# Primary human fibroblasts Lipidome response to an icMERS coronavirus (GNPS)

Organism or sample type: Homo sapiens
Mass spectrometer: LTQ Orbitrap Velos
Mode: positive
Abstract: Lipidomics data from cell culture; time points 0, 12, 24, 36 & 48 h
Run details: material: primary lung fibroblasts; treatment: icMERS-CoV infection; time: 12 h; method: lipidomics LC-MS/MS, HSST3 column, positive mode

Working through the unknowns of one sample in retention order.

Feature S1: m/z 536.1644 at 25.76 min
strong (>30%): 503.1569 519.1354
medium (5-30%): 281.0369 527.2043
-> Reads as siloxane background ion. This scan alone may not settle the call. (p = 0.93)

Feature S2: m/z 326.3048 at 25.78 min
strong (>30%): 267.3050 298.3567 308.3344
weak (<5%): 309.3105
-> Ion formula probably C20H40NO2+. Some main peaks are unassigned, so the spectrum may be mixed.

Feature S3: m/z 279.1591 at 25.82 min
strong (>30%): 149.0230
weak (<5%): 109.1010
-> [M+H]+ of C16H22O4; a weak lead is Dibutyl phthalate, CCCCOC(=O)c1ccccc1C(=O)OCCCC or something close to it. Class: Benzene and substituted derivatives. (p = 0.51).
Peak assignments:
- 149.0230 C8H5O3+
Ranked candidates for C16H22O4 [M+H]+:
- Dibutyl phthalate, CCCCOC(=O)c1ccccc1C(=O)OCCCC 0.51
- Diisobutyl phthalate, CC(C)COC(=O)c1ccccc1C(=O)OCC(C)C 0.07
- MEHP, CCCCC(CC)COC(=O)c1ccccc1C(=O)O 0.05
- not listed 0.37

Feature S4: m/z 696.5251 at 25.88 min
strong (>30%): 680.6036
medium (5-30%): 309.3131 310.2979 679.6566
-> The ion is C36H74NO11+. This scan alone may not settle the call. Some main peaks are unassigned, so the spectrum may be mixed.

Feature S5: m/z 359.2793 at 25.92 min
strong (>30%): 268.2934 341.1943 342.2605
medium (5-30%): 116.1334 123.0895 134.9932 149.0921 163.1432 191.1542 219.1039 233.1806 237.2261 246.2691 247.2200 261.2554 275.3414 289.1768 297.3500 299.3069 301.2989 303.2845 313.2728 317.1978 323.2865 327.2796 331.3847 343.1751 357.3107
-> Neutral losses: CH2O2 to 313.2728. No confident formula. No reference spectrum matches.

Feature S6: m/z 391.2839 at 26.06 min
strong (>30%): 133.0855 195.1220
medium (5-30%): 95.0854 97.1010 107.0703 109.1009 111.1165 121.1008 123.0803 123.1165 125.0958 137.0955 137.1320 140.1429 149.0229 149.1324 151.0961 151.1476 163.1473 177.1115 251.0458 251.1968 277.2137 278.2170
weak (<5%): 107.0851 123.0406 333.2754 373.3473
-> C24H39O4+; most likely C24H38O4 as [M+H]+. No structure assigned. (p = 0.77).
Peak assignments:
- 277.2137 C18H29O2+
- 163.1473 C12H19+
- 151.1476 C11H19+
- 151.0961 C6H15O4+
- 149.1324 C11H17+
- 149.0229 C8H5O3+
- 137.1320 C10H17+
- 137.0955 C9H13O+
- 125.0958 C8H13O+
- 123.1165 C9H15+
- 123.0803 C8H11O+
- 121.1008 C9H13+
- 111.1165 C8H15+
- 109.1009 C8H13+
- 107.0851 C8H11+
- 107.0703 C4H11O3+
- 97.1010 C7H13+
- 95.0854 C7H11+

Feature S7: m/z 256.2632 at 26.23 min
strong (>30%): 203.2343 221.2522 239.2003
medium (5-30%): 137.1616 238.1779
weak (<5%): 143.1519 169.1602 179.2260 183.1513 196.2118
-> Ion formula probably C16H34NO+.

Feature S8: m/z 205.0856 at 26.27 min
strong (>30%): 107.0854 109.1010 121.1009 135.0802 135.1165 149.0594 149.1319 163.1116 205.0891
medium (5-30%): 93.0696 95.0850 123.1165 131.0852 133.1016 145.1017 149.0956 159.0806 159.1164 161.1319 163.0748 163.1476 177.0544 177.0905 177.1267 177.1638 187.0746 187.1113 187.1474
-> The ion is C12H13O3+.

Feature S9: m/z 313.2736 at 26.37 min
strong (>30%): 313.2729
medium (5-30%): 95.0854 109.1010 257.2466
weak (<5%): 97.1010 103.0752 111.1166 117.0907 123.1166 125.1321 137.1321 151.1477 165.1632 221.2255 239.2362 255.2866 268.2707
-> Probably MG 16:0, C19H38O4, as [M+H-H2O]+. (p = 0.74).
Peak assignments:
- 313.2729 precursor
- 257.2466 C16H33O2+ loss of C3H4O
- 239.2362 C16H31O+ loss of C3H6O2
- 221.2255 C16H29+ loss of C3H8O3
- 165.1632 C12H21+
- 151.1477 C11H19+
- 137.1321 C10H17+
- 125.1321 C9H17+
- 123.1166 C9H15+
- 117.0907 C6H13O2+
- 111.1166 C8H15+
- 109.1010 C8H13+
- 103.0752 C5H11O2+
- 97.1010 C7H13+
- 95.0854 C7H11+

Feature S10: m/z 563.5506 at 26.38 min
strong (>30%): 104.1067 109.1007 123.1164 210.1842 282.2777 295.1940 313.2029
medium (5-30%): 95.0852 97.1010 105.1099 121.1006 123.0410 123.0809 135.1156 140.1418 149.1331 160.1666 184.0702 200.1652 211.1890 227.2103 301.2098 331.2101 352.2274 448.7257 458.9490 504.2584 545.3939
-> Ion formula probably C36H71N2O2+. This scan alone may not settle the call. (p = 0.66).
Peak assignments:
- 282.2777 C18H36NO+
- 227.2103 C13H27N2O+
- 210.1842 C13H24NO+
- 200.1652 C11H22NO2+
- 149.1331 C11H17+
- 135.1156 C10H15+
- 123.1164 C9H15+
- 123.0809 C8H11O+
- 121.1006 C9H13+
- 109.1007 C8H13+
- 104.1067 C5H14NO+
- 97.1010 C7H13+
- 95.0852 C7H11+

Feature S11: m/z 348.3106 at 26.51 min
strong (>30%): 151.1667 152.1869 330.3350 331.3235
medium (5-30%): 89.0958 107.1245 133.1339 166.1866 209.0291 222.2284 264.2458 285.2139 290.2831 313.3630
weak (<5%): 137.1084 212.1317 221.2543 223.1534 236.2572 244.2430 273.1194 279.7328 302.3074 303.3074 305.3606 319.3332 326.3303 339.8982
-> Small ions: 133.1339 C6H17N2O+, 89.0958 C5H13O+. No confident formula. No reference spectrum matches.

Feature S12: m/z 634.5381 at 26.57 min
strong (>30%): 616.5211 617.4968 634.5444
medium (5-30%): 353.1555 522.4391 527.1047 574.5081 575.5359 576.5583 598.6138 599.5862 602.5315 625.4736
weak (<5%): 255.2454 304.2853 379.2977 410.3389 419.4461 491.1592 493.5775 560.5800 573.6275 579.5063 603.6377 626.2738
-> Ion formula probably C39H72NO5+.

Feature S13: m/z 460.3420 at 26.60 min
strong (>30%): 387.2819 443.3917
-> Ion formula probably C28H46NO4+. This scan alone may not settle the call. Some main peaks are unassigned, so the spectrum may be mixed.

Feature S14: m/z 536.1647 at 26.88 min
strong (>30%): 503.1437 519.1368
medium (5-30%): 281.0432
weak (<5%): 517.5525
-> Reads as siloxane background ion. This scan alone may not settle the call. (p = 0.93)

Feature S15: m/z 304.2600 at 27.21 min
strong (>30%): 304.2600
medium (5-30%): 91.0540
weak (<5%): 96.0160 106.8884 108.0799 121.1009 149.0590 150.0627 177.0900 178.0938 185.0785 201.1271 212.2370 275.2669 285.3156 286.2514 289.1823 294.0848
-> Ion formula probably C18H35NNaO+. Another ion of the same compound would help confirm this.

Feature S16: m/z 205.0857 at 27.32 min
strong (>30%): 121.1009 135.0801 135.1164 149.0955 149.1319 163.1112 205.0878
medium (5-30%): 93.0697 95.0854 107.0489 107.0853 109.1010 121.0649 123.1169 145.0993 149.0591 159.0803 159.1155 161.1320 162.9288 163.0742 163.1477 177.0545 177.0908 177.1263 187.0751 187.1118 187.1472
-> The ion is C12H13O3+.

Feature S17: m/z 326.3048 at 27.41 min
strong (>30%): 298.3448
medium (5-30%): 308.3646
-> The ion is C20H40NO2+. Some main peaks are unassigned, so the spectrum may be mixed.

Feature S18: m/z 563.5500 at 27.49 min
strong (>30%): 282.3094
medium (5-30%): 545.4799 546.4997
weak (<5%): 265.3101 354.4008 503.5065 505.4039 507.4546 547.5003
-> Ion formula probably C36H71N2O2+. This scan alone may not settle the call. Some main peaks are unassigned, so the spectrum may be mixed.

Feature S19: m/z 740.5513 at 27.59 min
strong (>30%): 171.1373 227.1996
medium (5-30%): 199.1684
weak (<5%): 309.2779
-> [M+NH4]+ of C38H74O12; a weak lead is CCCCCCCCCCCC(=O)OCCOCCOCCOCCOCCOCCOCCOCCOCCOC(=O)CCCCCCC or something close to it. Class: Glycerolipids. (p = 0.50).
Peak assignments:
- 309.2779 C20H37O2+
- 227.1996 C14H27O2+
- 199.1684 C12H23O2+
- 171.1373 C10H19O2+
Ranked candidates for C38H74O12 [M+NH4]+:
- CCCCCCCCCCCC(=O)OCCOCCOCCOCCOCCOCCOCCOCCOCCOC(=O)CCCCCCC 0.50
- CCCCCCCCCCCC(=O)OCCOCCOCCOCCOCCOCCOCCOCCOCCOC(=O)C(CC)CCCC 0.06
- not listed 0.44
